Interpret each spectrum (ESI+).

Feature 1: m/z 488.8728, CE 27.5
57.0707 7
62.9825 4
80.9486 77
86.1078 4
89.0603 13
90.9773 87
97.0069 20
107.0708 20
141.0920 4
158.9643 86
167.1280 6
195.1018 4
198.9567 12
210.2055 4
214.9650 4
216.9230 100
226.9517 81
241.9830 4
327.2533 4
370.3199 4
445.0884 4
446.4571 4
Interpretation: Likely inorganic or metal-containing ion. Retention time: 771 s.

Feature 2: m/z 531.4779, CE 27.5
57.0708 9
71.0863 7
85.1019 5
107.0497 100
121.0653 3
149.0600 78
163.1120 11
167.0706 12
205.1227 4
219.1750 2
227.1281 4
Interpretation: Fragments: 167.0706 C9H11O3+, 163.1120 C11H15O+, 149.0600 C9H9O2+, 107.0497 C7H7O+. [M+H]+ of C35H62O3; probably Irganox 1076, CCCCCCCCCCCCCCCCCCOC(=O)CCc1cc(C(C)(C)C)c(O)c(C(C)(C)C)c1 or a near isomer. Likely class: Fatty Acyls. Retention time: 771 s.
Possible structures for C35H62O3 [M+H]+ (probability): Irganox 1076, CCCCCCCCCCCCCCCCCCOC(=O)CCc1cc(C(C)(C)C)c(O)c(C(C)(C)C)c1, p=0.77; octadecyl 3-[3,5-di(butan-2-yl)-4-hydroxyphenyl]propanoate, CCCCCCCCCCCCCCCCCCOC(=O)CCc1cc(C(C)CC)c(O)c(C(C)CC)c1, p=0.04; other, p=0.19

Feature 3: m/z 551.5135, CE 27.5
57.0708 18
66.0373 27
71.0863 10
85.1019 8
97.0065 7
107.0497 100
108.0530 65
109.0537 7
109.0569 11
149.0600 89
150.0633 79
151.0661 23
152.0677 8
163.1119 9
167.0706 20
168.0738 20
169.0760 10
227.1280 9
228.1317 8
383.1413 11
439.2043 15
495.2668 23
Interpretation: Low-mass fragments fit 107.0497 C7H7O+, 85.1019 C6H13+, 71.0863 C5H11+, 57.0708 C4H9+. No formula scored well. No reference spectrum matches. Retention time: 772 s.

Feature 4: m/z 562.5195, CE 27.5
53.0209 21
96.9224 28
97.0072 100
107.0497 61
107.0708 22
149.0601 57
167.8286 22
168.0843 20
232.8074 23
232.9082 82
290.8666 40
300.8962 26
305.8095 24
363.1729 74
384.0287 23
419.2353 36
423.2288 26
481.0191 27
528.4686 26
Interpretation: Ion C36H68NO3+, likely [M+NH4]+ of C36H64O3; structure open. Much of the strong signal is not assigned to this ion. Retention time: 773 s.

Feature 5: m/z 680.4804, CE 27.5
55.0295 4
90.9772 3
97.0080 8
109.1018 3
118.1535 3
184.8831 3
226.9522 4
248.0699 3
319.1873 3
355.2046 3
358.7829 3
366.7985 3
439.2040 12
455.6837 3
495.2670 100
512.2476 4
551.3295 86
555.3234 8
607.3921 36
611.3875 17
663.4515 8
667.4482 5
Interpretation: Assigned ions: 607.3921 C38H56O4P+, 551.3295 C34H48O4P+, 495.2670 C30H40O4P+, 439.2040 C26H32O4P+. [M+NH4]+ of C42H63O4P; best candidate, uncertain: Tris(2,4-di-tert-butylphenyl)phosphate, CC(C)(C)c1ccc(OP(=O)(Oc2ccc(C(C)(C)C)cc2C(C)(C)C)Oc2ccc(C(C)(C)C)cc2C(C)(C)C)c(C(C)(C)C)c1. Likely class: Organic phosphoric acids and derivatives. Retention time: 773 s.
Possible structures for C42H63O4P [M+NH4]+ (probability): Tris(2,4-di-tert-butylphenyl)phosphate, CC(C)(C)c1ccc(OP(=O)(Oc2ccc(C(C)(C)C)cc2C(C)(C)C)Oc2ccc(C(C)(C)C)cc2C(C)(C)C)c(C(C)(C)C)c1, p=0.63; other, p=0.37

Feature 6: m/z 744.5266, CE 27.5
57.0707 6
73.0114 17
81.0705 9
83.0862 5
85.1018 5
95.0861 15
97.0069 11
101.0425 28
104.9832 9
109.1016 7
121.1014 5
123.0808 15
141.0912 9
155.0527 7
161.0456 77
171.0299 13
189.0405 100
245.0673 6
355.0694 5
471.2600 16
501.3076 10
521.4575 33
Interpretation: Low-mass fragments fit 171.0299 C7H7O5+, 123.0808 C8H11O+, 109.1016 C8H13+, 95.0861 C7H11+, 81.0705 C6H9+. No formula scored well. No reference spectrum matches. Retention time: 774 s.

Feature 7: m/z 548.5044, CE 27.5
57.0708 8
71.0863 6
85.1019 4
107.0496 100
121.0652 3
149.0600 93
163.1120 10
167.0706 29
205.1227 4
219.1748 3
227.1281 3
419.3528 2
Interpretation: Fragment formulas: 167.0706 C9H11O3+, 163.1120 C11H15O+, 149.0600 C9H9O2+, 107.0496 C7H7O+, 71.0863 C5H11+, 57.0708 C4H9+. [M+NH4]+ of C35H62O3; probably Irganox 1076, CCCCCCCCCCCCCCCCCCOC(=O)CCc1cc(C(C)(C)C)c(O)c(C(C)(C)C)c1 or a near isomer. Likely class: Fatty Acyls. Retention time: 774 s.
Possible structures for C35H62O3 [M+NH4]+ (probability): Irganox 1076, CCCCCCCCCCCCCCCCCCOC(=O)CCc1cc(C(C)(C)C)c(O)c(C(C)(C)C)c1, p=0.83; other, p=0.17

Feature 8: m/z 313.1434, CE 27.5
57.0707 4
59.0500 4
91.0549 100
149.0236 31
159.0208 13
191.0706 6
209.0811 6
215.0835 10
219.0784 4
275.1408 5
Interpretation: Fragments: 209.0811 C11H13O4+, 149.0236 C8H5O3+, 91.0549 C7H7+. [M+H]+ of C19H20O4; probably Benzyl butyl phthalate, CCCCOC(=O)c1ccccc1C(=O)OCc1ccccc1 or a near isomer. Likely class: Benzene and substituted derivatives. Retention time: 775 s.
Possible structures for C19H20O4 [M+H]+ (probability): Benzyl butyl phthalate, CCCCOC(=O)c1ccccc1C(=O)OCc1ccccc1, p=0.83; other, p=0.17

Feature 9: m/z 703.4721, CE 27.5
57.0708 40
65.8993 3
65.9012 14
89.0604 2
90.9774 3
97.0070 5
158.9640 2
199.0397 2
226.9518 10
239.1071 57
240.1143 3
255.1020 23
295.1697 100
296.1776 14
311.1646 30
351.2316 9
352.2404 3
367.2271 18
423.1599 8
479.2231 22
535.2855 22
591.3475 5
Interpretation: Low-mass fragments fit 57.0708 C4H9+. No formula scored well. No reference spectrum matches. Retention time: 775 s.

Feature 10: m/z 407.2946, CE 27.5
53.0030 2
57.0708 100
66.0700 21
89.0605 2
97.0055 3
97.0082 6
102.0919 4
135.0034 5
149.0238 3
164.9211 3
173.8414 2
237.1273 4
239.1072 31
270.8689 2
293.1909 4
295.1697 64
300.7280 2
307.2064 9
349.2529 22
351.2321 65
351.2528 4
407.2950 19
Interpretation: Precursor loses C4H8 to 351.2321. Tentative composition C28H39O2+. A better scan would help confirm this. Retention time: 775 s.
Possible structures for C28H38O2 [M+H]+ (probability): CC(C)(C)c1cc2c(c(-c3c(O)c(C(C)(C)C)cc4c3CCCC4)c1O)CCCC2, p=0.17; CC(C)=CC1=CC(=C2C=C(C(C)(C)C)C(=O)C(C(C)(C)C)=C2)C=C(C(C)(C)C)C1=O, p=0.03; other, p=0.80

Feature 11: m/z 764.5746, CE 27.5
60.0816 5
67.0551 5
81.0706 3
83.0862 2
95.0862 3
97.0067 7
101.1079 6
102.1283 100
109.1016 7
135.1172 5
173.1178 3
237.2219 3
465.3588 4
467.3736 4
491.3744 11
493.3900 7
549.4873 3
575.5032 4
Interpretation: Low-mass fragments fit 135.1172 C10H15+, 109.1016 C8H13+, 102.1283 C6H16N+, 101.1079 C5H13N2+, 60.0816 C3H10N+. No formula scored well. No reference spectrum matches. Retention time: 776 s.

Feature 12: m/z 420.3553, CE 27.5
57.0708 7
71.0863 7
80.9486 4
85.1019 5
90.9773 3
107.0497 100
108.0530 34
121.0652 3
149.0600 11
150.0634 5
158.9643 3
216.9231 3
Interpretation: [M+H]+ of C27H46O3; a weak lead is decyl 3-(3,5-ditert-butyl-4-hydroxyphenyl)propanoate, CCCCCCCCCCOC(=O)CCc1cc(C(C)(C)C)c(O)c(C(C)(C)C)c1 or something close to it. Likely class: Fatty Acyls. The selected precursor is its M+1 isotope peak. Retention time: 777 s.

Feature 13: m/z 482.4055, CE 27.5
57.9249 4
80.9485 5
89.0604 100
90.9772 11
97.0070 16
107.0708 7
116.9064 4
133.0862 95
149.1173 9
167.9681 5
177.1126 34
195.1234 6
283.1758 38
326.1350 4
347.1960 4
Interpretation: Main product ions: 283.1758 C12H27O7+, 149.1173 C7H17O3+, 107.0708 C4H11O3+. Ion C25H56NO7+, likely [M+NH4]+ of C25H52O7; structure open. Likely class: Organooxygen compounds. Retention time: 777 s.
Possible structures for C25H52O7 [M+NH4]+ (probability): CCCCCCCCCCCCCOCCOCCOCCOCCOCCOCCO, p=0.27; CCCCCCCCCCCC(C)OCCOCCOCCOCCOCCOCCO (in silico), p=0.08; other, p=0.65

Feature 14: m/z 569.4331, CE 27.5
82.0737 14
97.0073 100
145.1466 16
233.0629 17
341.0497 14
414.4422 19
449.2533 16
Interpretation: The ion is C35H62KO3+. This ion alone may not settle the call. Much of the strong signal is not assigned to this ion. Retention time: 777 s.

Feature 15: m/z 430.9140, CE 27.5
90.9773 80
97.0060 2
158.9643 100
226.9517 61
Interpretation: Reads as salt cluster ion (C6H6O12Na7+). Retention time: 778 s.

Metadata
Source: Homo sapiens
Mass spectrometer: Thermo Q Exactive Orbitrap
Preparation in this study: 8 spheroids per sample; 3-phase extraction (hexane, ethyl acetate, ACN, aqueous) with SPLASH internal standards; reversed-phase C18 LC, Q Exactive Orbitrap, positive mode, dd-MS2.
Material: Adipocyte spheroids
Extract: hexane phase
Time: day 12
Treatment: adipogenic differentiation cocktail
Strain: TERT-hWA
Method: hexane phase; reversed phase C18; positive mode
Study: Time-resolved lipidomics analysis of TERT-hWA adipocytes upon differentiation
